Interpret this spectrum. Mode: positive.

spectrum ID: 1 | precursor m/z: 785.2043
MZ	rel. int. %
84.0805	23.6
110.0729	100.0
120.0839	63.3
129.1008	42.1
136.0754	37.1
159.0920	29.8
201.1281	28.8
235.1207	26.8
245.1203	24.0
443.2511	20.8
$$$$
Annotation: Small ions: 84.0805 C5H10N+. Commonly read as 84.0805 (lysine or pipecolate immonium), though other structures fit. Eluted at 3.7 min.

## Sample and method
Instrument: micrOTOF-Q II
Preparation in this study: Heart tissue extracted into aqueous and organic phases; analysed by LC-MS on a micrOTOF-Q II.
Study design: Hearts of C3H/HeJ mice infected with Trypanosoma cruzi were extracted into aqueous and organic fractions and profiled by LC-MS to study determinants of Chagas disease progression. Samples cover different infection durations and extract types, plus QC, blanks and check mixes.
Sample metadata: run type: pooled QC
Title: Determinants of Chagas disease progression
Tags: Chagas disease, Trypanosoma cruzi, heart, cardiac, GNPS, mouse
